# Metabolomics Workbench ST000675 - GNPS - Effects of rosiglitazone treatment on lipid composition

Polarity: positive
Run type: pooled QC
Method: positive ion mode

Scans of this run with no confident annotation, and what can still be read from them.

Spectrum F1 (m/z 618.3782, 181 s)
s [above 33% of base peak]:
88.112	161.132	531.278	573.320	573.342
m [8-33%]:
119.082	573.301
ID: Precursor loses C2H7N to 573.320. Small ions: 88.112 C5H14N+.

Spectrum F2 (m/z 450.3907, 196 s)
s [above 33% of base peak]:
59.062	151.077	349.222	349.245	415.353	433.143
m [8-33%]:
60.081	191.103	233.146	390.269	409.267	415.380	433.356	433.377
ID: Precursor loses H2O + NH3 to 415.353. Small ions: 60.081 C3H10N+.

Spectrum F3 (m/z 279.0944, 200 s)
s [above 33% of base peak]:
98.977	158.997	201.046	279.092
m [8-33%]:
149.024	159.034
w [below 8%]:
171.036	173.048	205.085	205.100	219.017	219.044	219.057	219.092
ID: Ion formula C18H16OP+; adduct and structure open.

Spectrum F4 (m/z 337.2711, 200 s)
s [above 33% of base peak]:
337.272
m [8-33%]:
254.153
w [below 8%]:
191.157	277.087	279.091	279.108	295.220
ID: Ion formula probably C21H37O3+. May be an in-source fragment.

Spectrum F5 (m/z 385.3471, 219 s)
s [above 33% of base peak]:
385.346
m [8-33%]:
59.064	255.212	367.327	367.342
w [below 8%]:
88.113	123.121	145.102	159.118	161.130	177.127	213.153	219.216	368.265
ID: Ion formula C27H45O+; adduct and structure open.

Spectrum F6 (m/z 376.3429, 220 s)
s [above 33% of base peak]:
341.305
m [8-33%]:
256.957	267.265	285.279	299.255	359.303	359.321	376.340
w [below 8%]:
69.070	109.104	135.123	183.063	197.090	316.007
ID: Precursor loses H2O + NH3 to 341.305, C3H9NO2 to 285.279.

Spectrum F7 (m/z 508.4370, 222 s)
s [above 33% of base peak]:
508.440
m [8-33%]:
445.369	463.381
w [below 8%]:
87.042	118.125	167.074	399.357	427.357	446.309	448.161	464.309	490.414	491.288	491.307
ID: Precursor loses C2H7N to 463.381. Tentative formulas, best first: C31H58NO4+ (score 0.24, explains 34%).

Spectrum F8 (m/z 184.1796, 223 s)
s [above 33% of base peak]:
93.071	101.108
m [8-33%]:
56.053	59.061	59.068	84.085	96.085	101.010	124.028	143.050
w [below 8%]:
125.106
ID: Small ions: 101.108 C5H13N2+, 59.061 C2H7N2+.

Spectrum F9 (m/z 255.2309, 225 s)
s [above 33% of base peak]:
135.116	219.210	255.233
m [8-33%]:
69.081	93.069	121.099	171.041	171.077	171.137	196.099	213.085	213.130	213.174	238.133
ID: Ion formula C16H31O2+; adduct and structure open.

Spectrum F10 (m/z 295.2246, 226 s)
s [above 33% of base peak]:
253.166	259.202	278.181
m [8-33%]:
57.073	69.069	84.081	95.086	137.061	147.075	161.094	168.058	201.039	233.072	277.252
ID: Precursor loses 2 H2O to 259.202. Small ions: 95.086 C7H11+, 84.081 C5H10N+, 69.069 C5H9+.

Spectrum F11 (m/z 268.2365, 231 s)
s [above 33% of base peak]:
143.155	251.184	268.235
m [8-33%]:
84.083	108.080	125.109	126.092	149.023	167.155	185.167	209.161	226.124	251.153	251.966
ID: Small ions: 167.155 C10H19N2+, 143.155 C8H19N2+.

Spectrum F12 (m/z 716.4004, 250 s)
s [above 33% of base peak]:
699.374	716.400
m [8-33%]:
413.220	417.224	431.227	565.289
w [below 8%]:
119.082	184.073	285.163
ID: Precursor loses NH3 to 699.374.

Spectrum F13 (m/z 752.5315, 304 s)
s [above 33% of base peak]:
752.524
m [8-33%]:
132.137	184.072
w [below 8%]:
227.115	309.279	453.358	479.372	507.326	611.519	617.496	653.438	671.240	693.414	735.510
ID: Precursor loses NH3 to 735.510. Small ions: 132.137 C7H18NO+.

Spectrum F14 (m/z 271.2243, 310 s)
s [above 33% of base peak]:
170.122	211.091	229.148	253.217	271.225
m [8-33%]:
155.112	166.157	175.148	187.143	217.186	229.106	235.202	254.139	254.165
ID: Precursor loses 2 H2O to 235.202.

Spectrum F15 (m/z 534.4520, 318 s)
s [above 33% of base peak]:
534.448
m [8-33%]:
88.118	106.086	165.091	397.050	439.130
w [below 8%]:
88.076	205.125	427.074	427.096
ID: Small ions: 106.086 C4H12NO2+, 88.076 C4H10NO+.
